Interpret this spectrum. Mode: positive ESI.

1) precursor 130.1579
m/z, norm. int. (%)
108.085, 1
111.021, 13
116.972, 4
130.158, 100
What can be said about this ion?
Tentative composition C8H20N+. This scan alone may not settle the call. Retention time: 562 s.

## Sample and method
Species: Homo sapiens
Instrument: maXis
Run details: time: week 9; material: skin swab, Face; method: C18 positive ESI, maXis Q-TOF; clinical group: healthy; treatment: personal products resumed
Study: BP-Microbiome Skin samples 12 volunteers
